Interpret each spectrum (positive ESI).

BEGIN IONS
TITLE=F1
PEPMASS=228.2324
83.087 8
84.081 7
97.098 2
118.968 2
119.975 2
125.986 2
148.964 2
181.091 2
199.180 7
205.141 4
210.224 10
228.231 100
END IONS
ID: Best ion formula, uncertain: C14H30NO+. Elutes at 6.3 min.

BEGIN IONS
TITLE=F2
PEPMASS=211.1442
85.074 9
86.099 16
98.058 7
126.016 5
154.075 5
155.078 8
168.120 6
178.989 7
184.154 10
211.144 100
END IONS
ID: Best ion formula, uncertain: C11H19N2O2+. Elutes at 8.1 min.

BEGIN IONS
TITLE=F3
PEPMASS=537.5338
281.295 38 C18H37N2+
282.278 100 C18H36NO+
283.282 20
284.294 2
299.307 48
300.308 14
537.536 35 C34H69N2O2+ precursor
END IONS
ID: [M+H]+ of C34H68N2O2; a weak lead is N-[2-(hexadecanoylamino)ethyl]hexadecanamide, CCCCCCCCCCCCCCCC(=O)NCCNC(=O)CCCCCCCCCCCCCCC or something close to it. Class: Fatty Acyls. This scan alone may not settle the call. Elutes at 7.5 min.
Possible structures for C34H68N2O2 [M+H]+ (probability): N-[2-(hexadecanoylamino)ethyl]hexadecanamide, CCCCCCCCCCCCCCCC(=O)NCCNC(=O)CCCCCCCCCCCCCCC (63%) | other (37%)

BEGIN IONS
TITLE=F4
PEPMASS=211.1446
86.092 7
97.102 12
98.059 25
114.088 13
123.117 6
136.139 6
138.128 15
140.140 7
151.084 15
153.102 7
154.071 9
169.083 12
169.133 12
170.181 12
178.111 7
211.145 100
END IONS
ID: [M+H]+ of C11H18N2O2; a weak lead is Cyclo(proline-leucine), CC(C)CC1NC(=O)C2CCCN2C1=O or something close to it. Elutes at 8.6 min.

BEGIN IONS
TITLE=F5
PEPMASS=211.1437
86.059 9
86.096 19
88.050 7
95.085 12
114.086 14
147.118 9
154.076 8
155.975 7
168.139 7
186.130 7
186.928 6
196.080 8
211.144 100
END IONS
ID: Best ion formula, uncertain: C11H19N2O2+. Elutes at 7.0 min.

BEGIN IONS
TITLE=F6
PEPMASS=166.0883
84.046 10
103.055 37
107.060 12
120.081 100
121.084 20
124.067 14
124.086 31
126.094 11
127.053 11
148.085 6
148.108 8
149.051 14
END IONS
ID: Fragments with one fitting formula: 103.055 C8H7+. Formula: undetermined. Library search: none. Elutes at 8.1 min.

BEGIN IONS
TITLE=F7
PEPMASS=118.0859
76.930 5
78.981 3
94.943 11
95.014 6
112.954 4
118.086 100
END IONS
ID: Best ion formula, uncertain: C5H12NO2+. Elutes at 6.6 min.

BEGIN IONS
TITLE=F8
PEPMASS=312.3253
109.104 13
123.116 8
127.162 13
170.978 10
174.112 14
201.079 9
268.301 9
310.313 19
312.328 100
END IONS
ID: Best ion formula, uncertain: C20H42NO+. This scan alone may not settle the call. Elutes at 7.7 min.

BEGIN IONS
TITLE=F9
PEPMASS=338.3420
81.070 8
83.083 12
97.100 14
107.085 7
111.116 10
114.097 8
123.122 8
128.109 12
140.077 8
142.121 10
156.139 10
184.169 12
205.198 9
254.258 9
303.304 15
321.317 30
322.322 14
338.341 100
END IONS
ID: Composition C22H44NO+; not identified further. Elutes at 7.8 min.

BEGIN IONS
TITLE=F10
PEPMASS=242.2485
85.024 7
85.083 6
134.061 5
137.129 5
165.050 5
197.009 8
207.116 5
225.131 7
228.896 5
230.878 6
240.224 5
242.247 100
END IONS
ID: Best ion formula, uncertain: C15H32NO+. This scan alone may not settle the call. Elutes at 6.6 min.

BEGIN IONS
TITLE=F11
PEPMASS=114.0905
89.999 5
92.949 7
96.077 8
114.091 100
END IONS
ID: Composition C6H12NO+; not identified further. This scan alone may not settle the call. Elutes at 8.8 min.

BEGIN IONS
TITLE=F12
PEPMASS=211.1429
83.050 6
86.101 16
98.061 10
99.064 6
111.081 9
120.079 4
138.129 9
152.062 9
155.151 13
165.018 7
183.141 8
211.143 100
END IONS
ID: Composition C11H19N2O2+; not identified further. This scan alone may not settle the call. Elutes at 6.5 min.

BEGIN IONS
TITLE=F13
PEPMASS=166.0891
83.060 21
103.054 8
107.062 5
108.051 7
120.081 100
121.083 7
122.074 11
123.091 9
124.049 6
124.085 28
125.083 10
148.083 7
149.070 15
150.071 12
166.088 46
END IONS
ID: Formula: undetermined. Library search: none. Elutes at 8.7 min.

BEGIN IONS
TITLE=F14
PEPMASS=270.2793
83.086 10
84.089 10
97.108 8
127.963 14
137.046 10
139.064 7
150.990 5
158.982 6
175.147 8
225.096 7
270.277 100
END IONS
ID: Best ion formula, uncertain: C17H36NO+. Elutes at 7.4 min.

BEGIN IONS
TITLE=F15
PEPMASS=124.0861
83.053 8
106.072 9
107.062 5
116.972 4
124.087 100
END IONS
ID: Best ion formula, uncertain: C6H10N3+. Elutes at 6.8 min.

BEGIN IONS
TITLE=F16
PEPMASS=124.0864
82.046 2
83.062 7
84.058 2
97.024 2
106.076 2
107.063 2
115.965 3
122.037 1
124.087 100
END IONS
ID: Best ion formula, uncertain: C6H10N3+. Elutes at 7.9 min.

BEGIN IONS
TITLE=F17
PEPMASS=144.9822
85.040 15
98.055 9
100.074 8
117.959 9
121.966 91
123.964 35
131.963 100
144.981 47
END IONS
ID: Likely inorganic or metal-containing ion. Elutes at 8.8 min.

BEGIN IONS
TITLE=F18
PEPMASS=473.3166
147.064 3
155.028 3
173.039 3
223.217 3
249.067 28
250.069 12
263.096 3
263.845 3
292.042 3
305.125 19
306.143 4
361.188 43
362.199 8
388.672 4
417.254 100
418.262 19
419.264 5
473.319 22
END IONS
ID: Mass differences fit C4H8 to 417.254. Formula candidates: C31H41N2O2+ (score 0.22, explains 54%). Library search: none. Elutes at 7.6 min.

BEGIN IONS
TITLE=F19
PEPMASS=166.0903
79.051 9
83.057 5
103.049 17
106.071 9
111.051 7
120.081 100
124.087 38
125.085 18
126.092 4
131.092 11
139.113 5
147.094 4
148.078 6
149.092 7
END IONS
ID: Formula: undetermined. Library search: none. Elutes at 8.1 min.

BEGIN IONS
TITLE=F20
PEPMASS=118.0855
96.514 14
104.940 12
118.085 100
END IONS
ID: Best ion formula, uncertain: C5H12NO2+. This scan alone may not settle the call. Elutes at 6.6 min.

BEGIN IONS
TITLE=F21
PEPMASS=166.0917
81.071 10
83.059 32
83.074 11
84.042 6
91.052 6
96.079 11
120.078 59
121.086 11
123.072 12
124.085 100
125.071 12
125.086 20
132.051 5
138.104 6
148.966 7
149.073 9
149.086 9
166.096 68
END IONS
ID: Formula: undetermined. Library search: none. Elutes at 9.3 min.

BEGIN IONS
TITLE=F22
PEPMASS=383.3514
85.073 4
109.101 100 C8H13+
110.107 7
111.017 4
127.107 12
133.932 6
136.077 10
237.121 4
239.227 7
271.882 8
287.124 6
319.060 8
321.308 5
341.046 5
353.870 5
365.329 8
368.000 5
END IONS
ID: Best ion formula, uncertain: C24H47O3+. Elutes at 7.0 min.
Possible structures for C24H46O3 [M+H]+ (probability): 4-(oxolan-2-yl)butan-2-yl hexadecanoate, CCCCCCCCCCCCCCCC(=O)OC(C)CCC1CCCO1 (7%) | CCCCCCCCCCCCCCCC(=O)OC(C)C1CCC(O)CC1 (in silico) (4%) | other (89%)

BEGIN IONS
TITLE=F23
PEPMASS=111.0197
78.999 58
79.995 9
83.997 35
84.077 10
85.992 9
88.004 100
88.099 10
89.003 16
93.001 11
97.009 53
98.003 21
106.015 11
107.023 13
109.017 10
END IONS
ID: Best ion formula, uncertain: C2H8O3P+. This scan alone may not settle the call. Some main peaks are unassigned, so the spectrum may be mixed. Elutes at 8.7 min.

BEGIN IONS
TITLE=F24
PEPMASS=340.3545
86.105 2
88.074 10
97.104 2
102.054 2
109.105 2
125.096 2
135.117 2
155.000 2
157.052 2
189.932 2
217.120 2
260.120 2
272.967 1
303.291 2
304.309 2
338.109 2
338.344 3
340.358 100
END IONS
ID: Best ion formula, uncertain: C22H46NO+. This scan alone may not settle the call. Elutes at 8.0 min.

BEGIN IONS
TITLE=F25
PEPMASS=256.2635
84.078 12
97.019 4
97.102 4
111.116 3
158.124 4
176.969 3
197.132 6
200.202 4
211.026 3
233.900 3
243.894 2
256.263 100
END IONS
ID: Best ion formula, uncertain: C16H34NO+. Elutes at 7.1 min.

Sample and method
Species named by the depositors: Homo sapiens
MS platform: maXis
Preparation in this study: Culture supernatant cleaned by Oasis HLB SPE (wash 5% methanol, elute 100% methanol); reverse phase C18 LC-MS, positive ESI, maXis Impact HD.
This injection: extract: SPE, 100% methanol elution; medium: reinforced clostridial medium; material: culture supernatant; setting: aerobic; strain: Streptococcus sanguinis VMC66; method: C18 reverse phase, positive ESI, maXis Impact HD
Title: HMP cultures full set
MassIVE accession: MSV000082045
